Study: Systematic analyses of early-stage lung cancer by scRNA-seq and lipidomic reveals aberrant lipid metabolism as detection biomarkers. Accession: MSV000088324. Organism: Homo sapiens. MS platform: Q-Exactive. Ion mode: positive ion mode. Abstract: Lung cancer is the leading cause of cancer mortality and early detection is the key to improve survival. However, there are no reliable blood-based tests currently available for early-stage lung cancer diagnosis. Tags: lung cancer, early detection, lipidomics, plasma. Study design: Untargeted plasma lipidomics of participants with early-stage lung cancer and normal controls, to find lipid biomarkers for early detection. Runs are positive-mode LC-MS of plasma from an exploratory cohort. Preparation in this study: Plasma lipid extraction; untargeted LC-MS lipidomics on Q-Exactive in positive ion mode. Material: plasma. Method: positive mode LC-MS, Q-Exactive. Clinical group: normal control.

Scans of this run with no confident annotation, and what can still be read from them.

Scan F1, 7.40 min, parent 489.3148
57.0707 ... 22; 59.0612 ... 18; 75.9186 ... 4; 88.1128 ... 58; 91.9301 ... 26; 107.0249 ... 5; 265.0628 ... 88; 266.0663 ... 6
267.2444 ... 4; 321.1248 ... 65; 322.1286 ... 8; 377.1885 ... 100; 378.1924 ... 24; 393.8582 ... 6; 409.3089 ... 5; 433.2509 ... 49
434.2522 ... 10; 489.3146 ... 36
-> C29H46O4P+; most likely C29H45O4P as [M+H]+. No structure assigned. A better scan would help confirm this. Estimated probability 0.88.
Peaks:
57.0707 C4H9+
265.0628 C13H14O4P+
321.1248 C17H22O4P+
377.1885 C21H30O4P+
433.2509 C25H38O4P+ (C4H8 lost)
489.3146 precursor
Candidates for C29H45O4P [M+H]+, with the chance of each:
bis(2,4-ditert-butylphenyl) methyl phosphate, COP(=O)(Oc1ccc(C(C)(C)C)cc1C(C)(C)C)Oc1ccc(C(C)(C)C)cc1C(C)(C)C, p=30%
Cc1cc(C(C)(C)C)c(OP(=O)(O)Oc2ccc(C(C)(C)C)cc2C(C)(C)C)c(C(C)(C)C)c1 (in silico), p=7%
something else, p=63%

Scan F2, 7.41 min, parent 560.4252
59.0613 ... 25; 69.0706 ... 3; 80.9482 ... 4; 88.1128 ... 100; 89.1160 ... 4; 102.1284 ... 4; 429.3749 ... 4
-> Low-mass fragments fit 88.1128 C5H14N+, 59.0613 C2H7N2+.

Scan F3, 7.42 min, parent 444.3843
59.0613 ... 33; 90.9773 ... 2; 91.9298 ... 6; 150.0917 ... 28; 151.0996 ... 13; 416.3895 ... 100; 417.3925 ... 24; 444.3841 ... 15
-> Mass differences fit CO to 416.3895. Low-mass fragments fit 59.0613 C2H7N2+.

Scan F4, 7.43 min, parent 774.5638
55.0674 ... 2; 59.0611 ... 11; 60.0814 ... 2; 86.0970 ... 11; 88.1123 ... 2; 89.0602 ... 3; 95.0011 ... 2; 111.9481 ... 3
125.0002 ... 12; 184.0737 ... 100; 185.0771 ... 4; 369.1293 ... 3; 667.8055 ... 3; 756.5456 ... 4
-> C42H81NO9P+; most likely C42H80NO9P as [M+H]+. No structure assigned. Class: Glycerophospholipids. Estimated probability 0.84.
Peaks:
86.0970 C5H12N+
125.0002 C2H6O4P+

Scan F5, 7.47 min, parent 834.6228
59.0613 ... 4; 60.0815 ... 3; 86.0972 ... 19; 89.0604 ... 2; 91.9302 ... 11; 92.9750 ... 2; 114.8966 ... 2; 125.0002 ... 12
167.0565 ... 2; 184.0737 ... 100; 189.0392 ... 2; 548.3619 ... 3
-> Tentatively the lipid PC 37:1;O2 (C45H88NO10P, [M+H]+). Estimated probability 0.50.
Peaks:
86.0972 C5H12N+
125.0002 C2H6O4P+

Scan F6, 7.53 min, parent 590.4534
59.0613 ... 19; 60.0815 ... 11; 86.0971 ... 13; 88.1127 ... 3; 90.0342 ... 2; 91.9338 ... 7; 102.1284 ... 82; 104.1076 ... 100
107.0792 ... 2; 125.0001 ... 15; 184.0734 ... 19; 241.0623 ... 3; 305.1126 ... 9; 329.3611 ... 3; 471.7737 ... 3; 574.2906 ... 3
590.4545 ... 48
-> Likely the lipid LPC O-24:2 (C32H64NO6P, [M+H]+). Estimated probability 0.81.
Peaks:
60.0815 C3H10N+
86.0971 C5H12N+
102.1284 C6H16N+
104.1076 C5H14NO+
125.0001 C2H6O4P+
590.4545 precursor

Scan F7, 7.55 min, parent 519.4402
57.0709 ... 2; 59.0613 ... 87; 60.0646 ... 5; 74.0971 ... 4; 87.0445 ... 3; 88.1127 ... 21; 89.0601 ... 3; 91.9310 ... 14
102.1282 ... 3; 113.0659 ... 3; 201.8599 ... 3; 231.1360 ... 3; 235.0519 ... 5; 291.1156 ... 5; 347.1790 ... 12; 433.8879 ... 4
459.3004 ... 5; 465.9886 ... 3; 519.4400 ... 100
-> The ion is C31H60NaO4+. This ion alone may not settle the call. Some main peaks are unassigned, so the spectrum may be mixed.

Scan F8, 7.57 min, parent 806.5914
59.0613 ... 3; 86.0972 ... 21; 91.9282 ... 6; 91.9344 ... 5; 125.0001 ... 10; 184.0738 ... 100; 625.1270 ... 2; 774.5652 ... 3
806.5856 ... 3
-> Tentatively the lipid PC 35:1;O2 (C43H84NO10P, [M+H]+). Estimated probability 0.57.
Peaks:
86.0972 C5H12N+
125.0001 C2H6O4P+
806.5856 precursor

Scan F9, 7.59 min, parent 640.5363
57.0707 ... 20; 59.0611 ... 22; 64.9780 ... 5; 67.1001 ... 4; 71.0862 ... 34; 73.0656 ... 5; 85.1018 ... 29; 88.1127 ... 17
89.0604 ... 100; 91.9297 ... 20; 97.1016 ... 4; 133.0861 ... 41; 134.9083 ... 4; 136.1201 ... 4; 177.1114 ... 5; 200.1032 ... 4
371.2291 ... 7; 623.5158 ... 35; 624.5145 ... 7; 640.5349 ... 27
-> [M+NH4]+ of C34H70O9; a weak lead is CCCCCCCCCCCCCCCCCCOCCOCCOCCOCCOCCOCCOCCOCCO or something close to it. Class: Organooxygen compounds. Estimated probability 0.63.
Peaks:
57.0707 C4H9+
71.0862 C5H11+
73.0656 C4H9O+
85.1018 C6H13+
97.1016 C7H13+
371.2291 C16H35O9+
623.5158 C34H71O9+ (NH3 lost)
640.5349 precursor
Candidates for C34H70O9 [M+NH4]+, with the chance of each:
CCCCCCCCCCCCCCCCCCOCCOCCOCCOCCOCCOCCOCCOCCO, p=63%
something else, p=37%

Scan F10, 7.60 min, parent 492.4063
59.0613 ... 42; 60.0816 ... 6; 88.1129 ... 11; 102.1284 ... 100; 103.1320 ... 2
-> Best ion formula, uncertain: C30H54NO4+. Estimated probability 0.65.
Peaks:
60.0816 C3H10N+
88.1129 C5H14N+
102.1284 C6H16N+

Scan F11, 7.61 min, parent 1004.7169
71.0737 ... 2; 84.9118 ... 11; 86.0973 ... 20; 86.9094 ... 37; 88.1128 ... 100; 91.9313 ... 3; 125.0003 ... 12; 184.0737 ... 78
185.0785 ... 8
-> Low-mass fragments fit 88.1128 C5H14N+, 86.0973 C5H12N+.

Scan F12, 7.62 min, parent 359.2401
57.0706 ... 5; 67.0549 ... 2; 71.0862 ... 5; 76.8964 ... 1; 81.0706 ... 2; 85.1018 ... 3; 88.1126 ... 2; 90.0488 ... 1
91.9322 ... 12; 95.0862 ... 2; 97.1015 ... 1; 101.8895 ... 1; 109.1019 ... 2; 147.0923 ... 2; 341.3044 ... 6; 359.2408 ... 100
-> The ion is C17H36NaO6+. This ion alone may not settle the call.

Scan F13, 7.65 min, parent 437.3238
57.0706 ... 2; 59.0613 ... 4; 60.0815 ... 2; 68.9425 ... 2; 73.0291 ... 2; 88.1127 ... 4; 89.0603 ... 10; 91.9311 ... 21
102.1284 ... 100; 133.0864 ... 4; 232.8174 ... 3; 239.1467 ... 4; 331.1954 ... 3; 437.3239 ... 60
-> Low-mass fragments fit 102.1284 C6H16N+, 89.0603 C4H9O2+.

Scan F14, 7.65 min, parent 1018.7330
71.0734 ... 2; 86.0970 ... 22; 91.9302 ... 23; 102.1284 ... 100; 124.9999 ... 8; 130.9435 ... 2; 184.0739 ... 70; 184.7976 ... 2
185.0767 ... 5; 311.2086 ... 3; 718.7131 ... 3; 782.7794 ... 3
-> Low-mass fragments fit 102.1284 C6H16N+, 86.0970 C5H12N+.

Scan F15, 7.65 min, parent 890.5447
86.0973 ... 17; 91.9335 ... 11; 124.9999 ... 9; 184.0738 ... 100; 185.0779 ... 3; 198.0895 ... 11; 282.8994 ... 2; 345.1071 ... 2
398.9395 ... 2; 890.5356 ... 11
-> Best ion formula, uncertain: C47H82NNaO11P+. This ion alone may not settle the call. Estimated probability 0.67.
Peaks:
86.0973 C5H12N+

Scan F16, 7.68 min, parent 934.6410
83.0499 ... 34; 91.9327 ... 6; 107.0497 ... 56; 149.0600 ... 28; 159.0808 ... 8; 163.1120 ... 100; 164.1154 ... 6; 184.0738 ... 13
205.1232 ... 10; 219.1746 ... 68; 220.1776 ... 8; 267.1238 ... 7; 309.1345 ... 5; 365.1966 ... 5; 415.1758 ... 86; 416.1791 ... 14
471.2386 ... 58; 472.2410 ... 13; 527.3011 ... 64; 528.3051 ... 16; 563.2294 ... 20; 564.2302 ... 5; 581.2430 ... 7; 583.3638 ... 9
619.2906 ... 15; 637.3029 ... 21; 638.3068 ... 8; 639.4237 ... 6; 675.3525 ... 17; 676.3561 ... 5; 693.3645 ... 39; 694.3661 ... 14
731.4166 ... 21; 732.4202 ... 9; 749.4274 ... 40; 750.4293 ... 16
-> Likely CC(C)(C)c1cc(CCC(=O)OCC(CO)(COC(=O)CCc2cc(C(C)(C)C)c(O)c(C(C)(C)C)c2)COC(=O)CCc2cc(C(C)(C)C)c(O)c(C(C)(C)C)c2)cc(C(C)(C)C)c1O (C56H84O10, [M+NH4]+). Estimated probability 0.74.
Peaks:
83.0499 C5H7O+
107.0497 C7H7O+ hydroxybenzyl
149.0600 C9H9O2+
159.0808 C11H11O+
163.1120 C11H15O+
205.1232 C13H17O2+
219.1746 C15H23O+ (piece *Cc1cc(C(C)(C)C)c(O)c(C(C)(C)C)c1)
267.1238 C14H19O5+
309.1345 C16H21O6+
365.1966 C20H29O6+
415.1758 C23H27O7+
527.3011 C31H43O7+
581.2430 C32H37O10+
583.3638 C35H51O7+
637.3029 C36H45O10+
639.4237 C39H59O7+
693.3645 C40H53O10+
749.4274 C44H61O10+
Candidates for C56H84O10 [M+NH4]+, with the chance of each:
CC(C)(C)c1cc(CCC(=O)OCC(CO)(COC(=O)CCc2cc(C(C)(C)C)c(O)c(C(C)(C)C)c2)COC(=O)CCc2cc(C(C)(C)C)c(O)c(C(C)(C)C)c2)cc(C(C)(C)C)c1O, p=74%
something else, p=26%
